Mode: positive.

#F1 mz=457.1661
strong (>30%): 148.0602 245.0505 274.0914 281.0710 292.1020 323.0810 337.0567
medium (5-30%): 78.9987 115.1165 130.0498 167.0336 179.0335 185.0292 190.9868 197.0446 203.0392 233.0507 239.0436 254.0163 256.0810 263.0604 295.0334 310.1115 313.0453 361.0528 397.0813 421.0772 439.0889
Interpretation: Low-mass fragments fit 148.0602 C5H10NO4+, 130.0498 C5H8NO3+. No formula scored well. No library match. It comes off at 1.7 min.

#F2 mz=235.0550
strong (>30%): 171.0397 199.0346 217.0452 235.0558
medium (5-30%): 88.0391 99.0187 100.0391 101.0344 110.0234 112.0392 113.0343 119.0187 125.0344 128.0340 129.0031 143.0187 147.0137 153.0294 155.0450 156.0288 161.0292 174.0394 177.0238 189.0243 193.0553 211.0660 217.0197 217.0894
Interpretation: Ion formula probably C7H11N2O7+. A better scan would help confirm this. Confidence 0.73. It comes off at 1.7 min.
Peaks:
  235.0558: precursor
  217.0452: C7H9N2O6+
  199.0346: C7H7N2O5+
  174.0394: C6H8NO5+
  171.0397: C6H7N2O4+
  156.0288: C6H6NO4+
  155.0450: C6H7N2O3+
  153.0294: C6H5N2O3+
  143.0187: C2H7O7+
  129.0031: CH5O7+
  128.0340: C5H6NO3+
  125.0344: C5H5N2O2+
  113.0343: C4H5N2O2+
  112.0392: C5H6NO2+
  110.0234: C5H4NO2+
  101.0344: C3H5N2O2+
  100.0391: C4H6NO2+
  99.0187: C3H3N2O2+
  88.0391: C3H6NO2+

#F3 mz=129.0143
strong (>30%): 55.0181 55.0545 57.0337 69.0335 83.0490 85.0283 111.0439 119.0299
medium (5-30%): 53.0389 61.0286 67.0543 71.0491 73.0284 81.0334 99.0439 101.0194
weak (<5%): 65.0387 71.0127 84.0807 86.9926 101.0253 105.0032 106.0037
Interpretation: Low-mass fragments fit 73.0284 C3H5O2+, 61.0286 C2H5O2+, 57.0337 C3H5O+. No formula scored well. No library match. It comes off at 1.7 min.

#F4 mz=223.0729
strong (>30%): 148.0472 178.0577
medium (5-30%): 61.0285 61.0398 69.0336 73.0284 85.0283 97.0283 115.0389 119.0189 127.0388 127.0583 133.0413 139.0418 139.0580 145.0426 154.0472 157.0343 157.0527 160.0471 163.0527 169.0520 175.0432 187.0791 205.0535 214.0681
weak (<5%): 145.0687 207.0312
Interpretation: Losses from the precursor: C2H4O2 to 163.0527. Low-mass fragments fit 127.0388 C6H7O3+, 115.0389 C5H7O3+, 97.0283 C5H5O2+, 85.0283 C4H5O2+, 73.0284 C3H5O2+, 69.0336 C4H5O+, 61.0285 C2H5O2+. No formula scored well. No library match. It comes off at 1.7 min.

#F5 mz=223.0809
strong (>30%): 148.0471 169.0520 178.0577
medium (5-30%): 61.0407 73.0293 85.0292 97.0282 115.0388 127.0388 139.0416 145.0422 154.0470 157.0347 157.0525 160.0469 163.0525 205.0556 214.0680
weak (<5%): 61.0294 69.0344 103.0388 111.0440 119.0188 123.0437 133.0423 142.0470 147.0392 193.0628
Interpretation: Low-mass fragments fit 115.0388 C5H7O3+. No formula scored well. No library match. It comes off at 1.6 min.

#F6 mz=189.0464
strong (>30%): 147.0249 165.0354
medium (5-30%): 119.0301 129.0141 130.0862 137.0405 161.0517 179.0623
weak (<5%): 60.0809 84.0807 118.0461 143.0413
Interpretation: Losses from the precursor: CO to 161.0517. No formula scored well. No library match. It comes off at 1.6 min.

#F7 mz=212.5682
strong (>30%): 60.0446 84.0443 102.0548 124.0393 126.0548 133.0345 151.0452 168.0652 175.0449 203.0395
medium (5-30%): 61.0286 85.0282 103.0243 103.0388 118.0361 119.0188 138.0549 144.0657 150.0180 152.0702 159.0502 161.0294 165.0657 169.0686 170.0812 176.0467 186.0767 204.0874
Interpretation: No formula scored well. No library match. It comes off at 1.8 min.

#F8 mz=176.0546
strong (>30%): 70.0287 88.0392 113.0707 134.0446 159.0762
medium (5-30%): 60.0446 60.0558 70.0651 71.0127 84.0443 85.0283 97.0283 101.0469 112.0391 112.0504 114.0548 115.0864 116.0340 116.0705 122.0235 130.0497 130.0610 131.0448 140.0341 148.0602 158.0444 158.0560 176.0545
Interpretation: Ion formula probably C6H10NO5+. Confidence 0.86. It comes off at 1.7 min.
Peaks:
  176.0545: precursor
  158.0444: C6H8NO4+
  148.0602: C5H10NO4+
  140.0341: C6H6NO3+
  134.0446: C4H8NO4+
  130.0497: C5H8NO3+
  122.0235: C6H4NO2+
  116.0340: C4H6NO3+
  114.0548: C5H8NO2+
  112.0391: C5H6NO2+
  97.0283: C5H5O2+
  88.0392: C3H6NO2+
  85.0283: C4H5O2+
  84.0443: C4H6NO+
  71.0127: C3H3O2+
  70.0651: C4H8N+
  70.0287: C3H4NO+
  60.0446: C2H6NO+

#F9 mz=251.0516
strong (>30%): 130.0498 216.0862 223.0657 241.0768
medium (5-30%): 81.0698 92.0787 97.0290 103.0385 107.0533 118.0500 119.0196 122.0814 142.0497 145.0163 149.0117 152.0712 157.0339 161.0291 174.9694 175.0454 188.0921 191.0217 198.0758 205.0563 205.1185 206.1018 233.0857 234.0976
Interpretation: Low-mass fragments fit 118.0500 C4H8NO3+, 103.0385 C4H7O3+, 81.0698 C6H9+. No formula scored well. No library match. It comes off at 1.6 min.

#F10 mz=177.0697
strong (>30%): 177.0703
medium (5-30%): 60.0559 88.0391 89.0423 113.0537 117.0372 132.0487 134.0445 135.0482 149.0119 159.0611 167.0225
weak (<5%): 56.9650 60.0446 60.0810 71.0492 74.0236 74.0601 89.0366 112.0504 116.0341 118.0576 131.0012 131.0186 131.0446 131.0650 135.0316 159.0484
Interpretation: The ion is C5H10N3O4+. What was isolated is the M+1 isotope of that ion. It comes off at 1.8 min.

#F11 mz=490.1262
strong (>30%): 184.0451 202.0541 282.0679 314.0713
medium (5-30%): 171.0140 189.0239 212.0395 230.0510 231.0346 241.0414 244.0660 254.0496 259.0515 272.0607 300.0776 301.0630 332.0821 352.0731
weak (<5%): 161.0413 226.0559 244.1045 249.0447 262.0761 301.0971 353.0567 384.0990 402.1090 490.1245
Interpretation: Tentative formulas, best first: C23H25NO9P+ 0.30. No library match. It comes off at 1.7 min.

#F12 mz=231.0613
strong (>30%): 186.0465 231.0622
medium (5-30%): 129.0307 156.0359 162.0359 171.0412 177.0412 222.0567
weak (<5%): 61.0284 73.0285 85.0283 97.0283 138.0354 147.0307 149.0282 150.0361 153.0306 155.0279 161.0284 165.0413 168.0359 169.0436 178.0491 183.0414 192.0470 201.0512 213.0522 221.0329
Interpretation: Losses from the precursor: C2H4O2 to 171.0412. Low-mass fragments fit 97.0283 C5H5O2+. No formula scored well. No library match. It comes off at 1.7 min.

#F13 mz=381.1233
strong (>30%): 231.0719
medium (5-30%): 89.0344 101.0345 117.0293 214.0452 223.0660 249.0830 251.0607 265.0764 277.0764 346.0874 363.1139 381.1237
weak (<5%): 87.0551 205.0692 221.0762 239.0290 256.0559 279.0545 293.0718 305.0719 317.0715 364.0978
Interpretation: Losses from the precursor: H2O to 363.1139, H2O + NH3 to 346.0874. Low-mass fragments fit 101.0345 C3H5N2O2+. No formula scored well. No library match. It comes off at 1.7 min.

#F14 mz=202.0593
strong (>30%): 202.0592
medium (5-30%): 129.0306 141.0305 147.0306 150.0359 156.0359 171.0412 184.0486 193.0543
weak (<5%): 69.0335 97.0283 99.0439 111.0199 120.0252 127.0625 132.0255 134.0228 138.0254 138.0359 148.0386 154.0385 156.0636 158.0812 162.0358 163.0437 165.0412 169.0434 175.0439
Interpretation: Losses from the precursor: H2O to 184.0486. Low-mass fragments fit 99.0439 C5H7O2+, 97.0283 C5H5O2+, 69.0335 C4H5O+. No formula scored well. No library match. It comes off at 1.6 min.

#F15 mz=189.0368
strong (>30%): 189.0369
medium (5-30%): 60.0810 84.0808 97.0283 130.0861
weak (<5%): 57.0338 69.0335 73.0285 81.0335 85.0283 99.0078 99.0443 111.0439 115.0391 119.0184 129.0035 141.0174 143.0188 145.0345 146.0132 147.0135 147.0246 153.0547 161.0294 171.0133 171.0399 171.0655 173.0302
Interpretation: Low-mass fragments fit 73.0285 C3H5O2+, 57.0338 C3H5O+. No formula scored well. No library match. It comes off at 1.6 min.

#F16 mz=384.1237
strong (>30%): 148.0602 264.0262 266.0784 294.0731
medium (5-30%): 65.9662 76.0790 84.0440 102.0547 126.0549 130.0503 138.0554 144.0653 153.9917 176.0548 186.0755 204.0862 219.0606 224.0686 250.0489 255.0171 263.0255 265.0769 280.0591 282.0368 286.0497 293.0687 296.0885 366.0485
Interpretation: Low-mass fragments fit 148.0602 C5H10NO4+, 144.0653 C6H10NO3+, 126.0549 C6H8NO2+, 102.0547 C4H8NO2+, 84.0440 C4H6NO+. No formula scored well. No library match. It comes off at 1.6 min.

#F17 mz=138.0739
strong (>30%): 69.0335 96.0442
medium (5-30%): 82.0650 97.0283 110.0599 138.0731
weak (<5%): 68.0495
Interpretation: No formula scored well. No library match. It comes off at 1.8 min.

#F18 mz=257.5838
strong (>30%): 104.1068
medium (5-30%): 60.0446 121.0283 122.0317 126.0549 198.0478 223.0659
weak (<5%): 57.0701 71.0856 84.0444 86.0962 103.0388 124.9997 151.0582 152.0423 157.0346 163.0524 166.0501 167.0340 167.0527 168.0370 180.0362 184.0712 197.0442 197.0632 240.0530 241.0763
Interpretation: No formula scored well. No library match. It comes off at 1.7 min.

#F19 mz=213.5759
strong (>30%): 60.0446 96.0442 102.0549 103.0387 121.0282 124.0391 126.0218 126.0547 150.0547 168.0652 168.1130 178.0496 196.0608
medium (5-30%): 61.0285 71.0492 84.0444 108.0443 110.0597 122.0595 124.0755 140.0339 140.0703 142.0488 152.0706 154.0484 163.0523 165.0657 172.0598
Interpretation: No formula scored well. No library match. It comes off at 1.7 min.

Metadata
Source: Homo sapiens
Sample: method: LC-MS/MS positive, data-dependent MS2 setting IE2; material: meconium
Dataset: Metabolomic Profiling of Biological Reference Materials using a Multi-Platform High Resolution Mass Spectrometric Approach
